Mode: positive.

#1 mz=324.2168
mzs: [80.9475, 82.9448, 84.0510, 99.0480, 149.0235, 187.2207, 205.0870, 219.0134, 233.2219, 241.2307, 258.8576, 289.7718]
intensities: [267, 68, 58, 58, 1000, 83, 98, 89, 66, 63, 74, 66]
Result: Likely formula C18H26O4 ([M+NH4]+, ion C18H30NO4+). Likely class: Benzene and substituted derivatives. A better scan would help confirm this. Retention 10.5 min. Energy setting: 30.
Peaks: 149.0235 C8H5O3+ loss of C10H25NO

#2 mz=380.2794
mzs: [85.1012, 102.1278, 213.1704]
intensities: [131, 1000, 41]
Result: Tentative composition C22H38NO4+. Retention 10.5 min. Energy setting: 30.
Peaks: 102.1278 C6H16N+; 85.1012 C6H13+

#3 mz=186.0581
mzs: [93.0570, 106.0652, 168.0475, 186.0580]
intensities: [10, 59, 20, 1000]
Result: Tentative composition C8H12NO2S+. The call may need more than this one scan. Retention 10.5 min. Energy setting: 30.
Peaks: 186.0580 C8H12NO2S+ (precursor); 168.0475 C8H10NOS+ loss of H2O; 106.0652 C7H8N+ loss of CH4O2S; 93.0570 C6H7N+•

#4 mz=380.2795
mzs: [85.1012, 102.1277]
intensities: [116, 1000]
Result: Tentative composition C22H38NO4+. Retention 10.5 min. Energy setting: 30.
Peaks: 102.1277 C6H16N+; 85.1012 C6H13+

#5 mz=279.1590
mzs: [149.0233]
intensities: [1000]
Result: Tentatively Dibutyl phthalate, CCCCOC(=O)c1ccccc1C(=O)OCCCC or a related isomer (C16H22O4, [M+H]+). Likely class: Benzene and substituted derivatives. Retention 10.5 min. Energy setting: 30.
Chance of each structure for C16H22O4 [M+H]+: Dibutyl phthalate, CCCCOC(=O)c1ccccc1C(=O)OCCCC 0.48; Diisobutyl phthalate, CC(C)COC(=O)c1ccccc1C(=O)OCC(C)C 0.06; Octyl hydrogen phthalate, CCCCCCCCOC(=O)c1ccccc1C(=O)O 0.06; none of these 0.40
Peaks: 149.0233 C8H5O3+ loss of C8H18O

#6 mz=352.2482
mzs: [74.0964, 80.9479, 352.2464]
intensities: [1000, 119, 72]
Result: Tentative composition C20H34NO4+. Retention 10.5 min. Energy setting: 30.
Peaks: 352.2464 C20H34NO4+ (precursor); 74.0964 C4H12N+

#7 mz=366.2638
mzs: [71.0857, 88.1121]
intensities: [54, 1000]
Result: Tentative composition C21H36NO4+. Retention 10.5 min. Energy setting: 30.
Peaks: 88.1121 C5H14N+; 71.0857 C5H11+

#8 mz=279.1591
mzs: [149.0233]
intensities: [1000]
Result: Tentatively Dibutyl phthalate, CCCCOC(=O)c1ccccc1C(=O)OCCCC or a related isomer (C16H22O4, [M+H]+). Likely class: Benzene and substituted derivatives. Retention 10.5 min. Energy setting: 30.
Chance of each structure for C16H22O4 [M+H]+: Dibutyl phthalate, CCCCOC(=O)c1ccccc1C(=O)OCCCC 0.48; Diisobutyl phthalate, CC(C)COC(=O)c1ccccc1C(=O)OCC(C)C 0.07; Octyl hydrogen phthalate, CCCCCCCCOC(=O)c1ccccc1C(=O)O 0.05; Butyl isobutyl phthalate, CCCCOC(=O)c1ccccc1C(=O)OCC(C)C 0.03; none of these 0.37
Peaks: 149.0233 C8H5O3+ loss of C8H18O

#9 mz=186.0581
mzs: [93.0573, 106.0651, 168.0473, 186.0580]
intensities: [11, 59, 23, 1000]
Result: Tentative composition C8H12NO2S+. The call may need more than this one scan. Retention 10.5 min. Energy setting: 30.
Peaks: 186.0580 C8H12NO2S+ (precursor); 168.0473 C8H10NOS+ loss of H2O; 106.0651 C7H8N+ loss of CH4O2S; 93.0573 C6H7N+•

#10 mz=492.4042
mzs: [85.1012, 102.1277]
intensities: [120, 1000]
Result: Tentative composition C30H54NO4+. Retention 10.6 min. Energy setting: 30.
Peaks: 102.1277 C6H16N+; 85.1012 C6H13+

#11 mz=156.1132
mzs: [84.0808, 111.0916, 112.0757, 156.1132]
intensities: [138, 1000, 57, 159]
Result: Likely formula C7H13N3O ([M+H]+, ion C7H14N3O+). Likely class: Carboxylic acids and derivatives. Retention 10.5 min. Energy setting: 30.
Peaks: 156.1132 C7H14N3O+ (precursor); 112.0757 C6H10NO+ loss of CH4N2; 111.0916 C6H11N2+ loss of CH3NO; 84.0808 C5H10N+ loss of C2H4N2O

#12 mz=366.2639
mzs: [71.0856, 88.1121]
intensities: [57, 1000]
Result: Tentative composition C21H36NO4+. Retention 10.5 min. Energy setting: 30.
Peaks: 88.1121 C5H14N+; 71.0856 C5H11+

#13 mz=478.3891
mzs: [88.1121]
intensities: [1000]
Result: Tentative composition C29H52NO4+. Retention 10.5 min. Energy setting: 30.
Peaks: 88.1121 C5H14N+

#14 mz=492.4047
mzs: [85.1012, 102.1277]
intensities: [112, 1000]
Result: Tentative composition C30H54NO4+. Retention 10.5 min. Energy setting: 30.
Peaks: 102.1277 C6H16N+; 85.1012 C6H13+

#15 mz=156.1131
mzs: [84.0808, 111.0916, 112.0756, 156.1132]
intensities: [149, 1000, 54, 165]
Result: Likely formula C7H13N3O ([M+H]+, ion C7H14N3O+). Likely class: Carboxylic acids and derivatives. Retention 10.6 min. Energy setting: 30.
Peaks: 156.1132 C7H14N3O+ (precursor); 112.0756 C6H10NO+ loss of CH4N2; 111.0916 C6H11N2+ loss of CH3NO; 84.0808 C5H10N+ loss of C2H4N2O

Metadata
Source: Homo sapiens
Mass spectrometer: Thermo Q Exactive HF hybrid Orbitrap
Sample metadata: treatment: fatty acid supplementation; time: 6 days; genotype: HADHA mutant; material: iPSC-derived cardiomyocytes; method: reversed phase C18, positive mode; mass range: lowmz
Dataset: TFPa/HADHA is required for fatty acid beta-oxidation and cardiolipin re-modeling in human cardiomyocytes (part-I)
